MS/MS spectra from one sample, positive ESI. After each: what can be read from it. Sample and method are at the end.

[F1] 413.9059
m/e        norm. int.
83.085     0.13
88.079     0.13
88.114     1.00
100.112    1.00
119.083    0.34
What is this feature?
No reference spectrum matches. No formula scored well. Low-mass fragments fit 100.112 C6H14N+, 88.114 C5H14N+, 83.085 C6H11+. It comes off at 0.6 min.

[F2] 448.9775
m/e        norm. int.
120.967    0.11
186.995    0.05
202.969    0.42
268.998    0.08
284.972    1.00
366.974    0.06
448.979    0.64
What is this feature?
Likely inorganic or metal-containing ion. Confidence 0.80. It comes off at 0.4 min.

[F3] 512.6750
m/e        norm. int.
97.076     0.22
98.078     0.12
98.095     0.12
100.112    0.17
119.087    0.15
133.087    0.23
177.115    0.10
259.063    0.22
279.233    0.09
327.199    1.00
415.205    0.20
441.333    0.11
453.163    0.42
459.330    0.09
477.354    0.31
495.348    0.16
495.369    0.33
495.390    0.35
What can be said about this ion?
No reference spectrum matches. No formula scored well. Low-mass fragments fit 100.112 C6H14N+, 97.076 C5H9N2+. It comes off at 0.6 min.

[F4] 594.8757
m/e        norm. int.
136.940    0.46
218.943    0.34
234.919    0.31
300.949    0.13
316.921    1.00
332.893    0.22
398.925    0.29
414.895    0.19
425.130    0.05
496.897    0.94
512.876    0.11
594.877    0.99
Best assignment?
Likely inorganic or metal-containing ion. Confidence 0.80. It comes off at 0.4 min.

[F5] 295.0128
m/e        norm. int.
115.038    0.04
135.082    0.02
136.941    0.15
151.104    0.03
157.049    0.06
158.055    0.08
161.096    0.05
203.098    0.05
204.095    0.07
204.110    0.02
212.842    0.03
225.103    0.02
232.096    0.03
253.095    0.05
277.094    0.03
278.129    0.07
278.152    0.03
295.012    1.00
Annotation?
Likely inorganic or metal-containing ion. A better scan would help confirm this. Confidence 0.78. It comes off at 0.5 min.

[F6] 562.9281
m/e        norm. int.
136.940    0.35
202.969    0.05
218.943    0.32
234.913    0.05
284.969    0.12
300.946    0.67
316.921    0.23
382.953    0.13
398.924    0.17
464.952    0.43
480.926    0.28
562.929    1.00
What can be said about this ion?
Likely inorganic or metal-containing ion. Confidence 0.80. It comes off at 0.4 min.

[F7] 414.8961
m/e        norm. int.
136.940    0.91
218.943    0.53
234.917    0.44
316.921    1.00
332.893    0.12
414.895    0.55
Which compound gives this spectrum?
Likely inorganic or metal-containing ion. Confidence 0.80. It comes off at 0.4 min.

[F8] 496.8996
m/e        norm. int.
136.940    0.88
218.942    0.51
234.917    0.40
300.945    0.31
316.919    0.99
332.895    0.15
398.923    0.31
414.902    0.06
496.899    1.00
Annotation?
Likely inorganic or metal-containing ion. Confidence 0.80. It comes off at 0.4 min.

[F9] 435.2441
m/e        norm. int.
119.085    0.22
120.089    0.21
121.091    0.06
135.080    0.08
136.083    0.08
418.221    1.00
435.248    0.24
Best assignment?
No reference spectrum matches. No formula scored well. Precursor loses NH3 to 418.221. Low-mass fragments fit 119.085 C9H11+. It comes off at 0.6 min.

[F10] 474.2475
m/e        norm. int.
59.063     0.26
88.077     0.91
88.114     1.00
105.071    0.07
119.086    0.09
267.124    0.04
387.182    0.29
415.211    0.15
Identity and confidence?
Ion C27H32N5O3+, likely [M+H]+ of C27H31N5O3; structure open. Confidence 0.75. It comes off at 0.5 min.
Fragment ions: 88.077 C4H10NO+; 88.114 C5H14N+; 105.071 C8H9+; 119.086 C9H11+; 267.124 C15H15N4O+; 387.182 C23H23N4O2+ loss of C4H9NO; 415.211 C25H27N4O2+ loss of C2H5NO

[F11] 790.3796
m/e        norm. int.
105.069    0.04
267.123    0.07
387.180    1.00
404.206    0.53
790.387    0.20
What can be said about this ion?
Ion formula probably C44H56NO12+. Another ion of the same compound would help confirm this. Confidence 0.51. It comes off at 0.5 min.
Fragment ions: 267.123 C14H19O5+; 387.180 C22H27O6+; 404.206 C22H30NO6+; 790.387 C44H56NO12+ precursor

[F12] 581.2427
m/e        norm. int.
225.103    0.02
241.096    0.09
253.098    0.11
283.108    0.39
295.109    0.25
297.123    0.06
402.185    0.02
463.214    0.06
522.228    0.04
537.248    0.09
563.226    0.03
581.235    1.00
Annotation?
Ion C33H33N4O6+, likely [M+H]+ of C33H32N4O6; structure open. Confidence 0.73. It comes off at 0.5 min.
Fragment ions: 225.103 C14H13N2O+; 241.096 C14H13N2O2+; 253.098 C15H13N2O2+; 283.108 C16H15N2O3+; 295.109 C17H15N2O3+; 297.123 C17H17N2O3+; 402.185 C29H24NO+ loss of C4H9N3O5; 537.248 C32H33N4O4+ loss of CO2; 563.226 C33H31N4O5+ loss of H2O; 581.235 C33H33N4O6+ precursor
Possible structures for C33H32N4O6 [M+H]+ (probability): C#CC1=C(C)C(=O)NC1=Cc1[nH]c(C=C2N=C(C=C3NC(=O)C(C=C)=C3C)C(C)=C2CCC(=O)O)c(CCC(=O)O)c1C (in silico) (7%); C=CC1=C(C)C(=Cc2[nH]c(C=C3NC(=O)C(C=CC(=O)O)=C3C)c(C)c2C=C)N=C1C=C1NC(=O)C(CCC(=O)O)=C1C (in silico) (3%); other (90%)

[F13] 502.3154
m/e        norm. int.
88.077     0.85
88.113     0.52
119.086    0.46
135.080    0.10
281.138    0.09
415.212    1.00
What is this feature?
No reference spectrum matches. Tentative formulas, best first: C29H44NO6+, score 0.52. Under C29H44NO6+: fragments: 415.212 C24H31O6+, 281.138 C15H21O5+, 135.080 C9H11O+, 119.086 C9H11+. It comes off at 0.7 min.

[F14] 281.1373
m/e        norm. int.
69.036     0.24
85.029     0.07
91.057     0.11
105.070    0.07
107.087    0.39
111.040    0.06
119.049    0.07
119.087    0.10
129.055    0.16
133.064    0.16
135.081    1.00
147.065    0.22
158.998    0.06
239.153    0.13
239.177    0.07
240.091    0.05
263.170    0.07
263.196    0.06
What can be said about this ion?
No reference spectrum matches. Tentative formulas, best first: C15H21O5+, score 0.63. The first would be C15H20O5 as [M+H]+. Under C15H21O5+: fragments: 147.065 C6H11O4+, 135.081 C9H11O+, 133.064 C9H9O+, 129.055 C6H9O3+, 119.087 C9H11+, 119.049 C8H7O+, 107.087 C8H11+, 105.070 C8H9+, 85.029 C4H5O2+. Precursor loses C6H10O4 to 135.081. It comes off at 0.5 min.

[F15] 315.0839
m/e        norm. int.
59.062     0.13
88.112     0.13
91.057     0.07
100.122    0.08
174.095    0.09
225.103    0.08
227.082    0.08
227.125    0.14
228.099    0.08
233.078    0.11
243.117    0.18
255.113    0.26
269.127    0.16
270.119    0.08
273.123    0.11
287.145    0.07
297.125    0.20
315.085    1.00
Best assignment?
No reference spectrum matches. No formula scored well. Low-mass fragments fit 88.112 C5H14N+, 59.062 C2H7N2+. It comes off at 0.5 min.

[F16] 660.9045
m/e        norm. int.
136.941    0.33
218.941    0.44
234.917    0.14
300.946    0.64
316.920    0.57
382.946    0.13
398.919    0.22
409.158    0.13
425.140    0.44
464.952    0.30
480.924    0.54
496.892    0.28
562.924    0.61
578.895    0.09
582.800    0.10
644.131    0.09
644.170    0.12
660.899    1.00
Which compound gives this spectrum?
Likely inorganic or metal-containing ion. Confidence 0.80. It comes off at 0.4 min.

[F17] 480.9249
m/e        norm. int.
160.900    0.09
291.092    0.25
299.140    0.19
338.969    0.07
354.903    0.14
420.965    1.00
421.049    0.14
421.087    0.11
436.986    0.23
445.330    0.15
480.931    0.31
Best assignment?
Likely inorganic or metal-containing ion. A better scan would help confirm this. Confidence 0.78. It comes off at 0.5 min.

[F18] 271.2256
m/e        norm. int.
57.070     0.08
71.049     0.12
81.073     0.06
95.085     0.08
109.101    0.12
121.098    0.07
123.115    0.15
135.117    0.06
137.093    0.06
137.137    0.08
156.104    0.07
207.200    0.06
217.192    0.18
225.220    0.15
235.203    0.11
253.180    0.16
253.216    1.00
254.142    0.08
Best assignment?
Ion C16H31O3+, likely [M+H]+ of C16H30O3; structure open. Confidence 0.75. It comes off at 0.7 min.
Fragment ions: 57.070 C4H9+; 71.049 C4H7O+; 95.085 C7H11+ loss of C9H20O3; 109.101 C8H13+ loss of C8H18O3; 135.117 C10H15+ loss of C6H16O3; 225.220 C15H29O+ loss of CH2O2; 253.216 C16H29O2+ loss of H2O
Possible structures for C16H30O3 [M+H]+ (probability): 5-Oxohexadecanoic acid, CCCCCCCCCCCC(=O)CCCC(=O)O (15%); 8-Oxohexadecanoic acid, CCCCCCCCC(=O)CCCCCCC(=O)O (10%); 9-Oxohexadecanoic acid, CCCCCCCC(=O)CCCCCCCC(=O)O (4%); other (71%)

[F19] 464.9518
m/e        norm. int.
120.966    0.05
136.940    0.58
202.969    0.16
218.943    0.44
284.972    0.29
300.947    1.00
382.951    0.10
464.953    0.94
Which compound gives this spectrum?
Likely inorganic or metal-containing ion. Confidence 0.80. It comes off at 0.4 min.

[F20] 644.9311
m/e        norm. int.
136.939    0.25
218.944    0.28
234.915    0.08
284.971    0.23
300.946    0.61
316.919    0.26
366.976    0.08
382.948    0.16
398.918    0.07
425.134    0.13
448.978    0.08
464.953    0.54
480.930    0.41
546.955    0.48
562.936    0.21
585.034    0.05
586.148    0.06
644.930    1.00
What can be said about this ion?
Likely inorganic or metal-containing ion. Confidence 0.80. It comes off at 0.4 min.

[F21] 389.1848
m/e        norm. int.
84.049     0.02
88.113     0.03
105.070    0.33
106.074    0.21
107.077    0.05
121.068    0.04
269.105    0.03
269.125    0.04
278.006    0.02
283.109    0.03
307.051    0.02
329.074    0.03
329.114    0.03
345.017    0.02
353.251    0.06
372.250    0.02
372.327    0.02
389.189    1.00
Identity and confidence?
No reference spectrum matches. No formula scored well. Low-mass fragments fit 105.070 C8H9+, 88.113 C5H14N+. It comes off at 0.5 min.

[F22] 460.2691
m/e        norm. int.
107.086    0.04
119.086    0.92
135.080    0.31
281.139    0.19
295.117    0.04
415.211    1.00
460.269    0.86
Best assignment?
Ion formula probably C26H38NO6+. Confidence 0.59. It comes off at 0.7 min.
Fragment ions: 107.086 C8H11+; 119.086 C9H11+; 135.080 C9H11O+; 281.139 C15H21O5+ loss of C11H17NO; 295.117 C15H19O6+ loss of C11H19N; 415.211 C24H31O6+ loss of C2H7N; 460.269 C26H38NO6+ precursor

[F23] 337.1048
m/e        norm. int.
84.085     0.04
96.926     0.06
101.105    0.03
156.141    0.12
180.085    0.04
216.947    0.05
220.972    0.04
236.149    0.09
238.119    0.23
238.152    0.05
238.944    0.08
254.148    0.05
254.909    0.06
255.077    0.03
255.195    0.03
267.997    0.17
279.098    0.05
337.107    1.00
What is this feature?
Ion formula probably C18H18NaO5+. Another ion of the same compound would help confirm this. It comes off at 0.5 min.

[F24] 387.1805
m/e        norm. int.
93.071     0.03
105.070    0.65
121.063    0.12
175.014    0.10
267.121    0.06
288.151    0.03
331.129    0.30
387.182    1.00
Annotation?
Tentatively Cc1ccc(C2OC3COC(c4ccc(C)cc4)OC3C(C(O)CO)O2)cc1 (C22H26O6, [M+H]+). Confidence 0.51. It comes off at 0.6 min.
Fragment ions: 93.071 C7H9+; 105.070 C8H9+; 267.121 C14H19O5+ loss of C8H8O; 387.182 C22H27O6+ precursor
Possible structures for C22H26O6 [M+H]+ (probability): Cc1ccc(C2OC3COC(c4ccc(C)cc4)OC3C(C(O)CO)O2)cc1 (51%); Cc1ccc(C2OCC(C(O)C(O)C3COC(c4ccc(C)cc4)O3)O2)cc1 (5%); other (44%)

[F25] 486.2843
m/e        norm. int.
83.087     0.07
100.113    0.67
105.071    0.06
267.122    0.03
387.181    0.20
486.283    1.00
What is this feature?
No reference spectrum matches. Tentative formulas, best first: C28H40NO6+, score 0.45. Low-mass fragments fit 105.071 C8H9+, 100.113 C6H14N+, 83.087 C6H11+. It comes off at 0.5 min.

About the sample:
Source: Homo sapiens
Study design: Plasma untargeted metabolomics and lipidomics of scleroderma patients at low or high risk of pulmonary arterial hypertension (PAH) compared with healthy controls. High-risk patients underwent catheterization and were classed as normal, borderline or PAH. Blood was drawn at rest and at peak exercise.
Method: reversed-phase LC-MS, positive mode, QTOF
Material: plasma
Treatment: rest
Clinical group: healthy control
Title: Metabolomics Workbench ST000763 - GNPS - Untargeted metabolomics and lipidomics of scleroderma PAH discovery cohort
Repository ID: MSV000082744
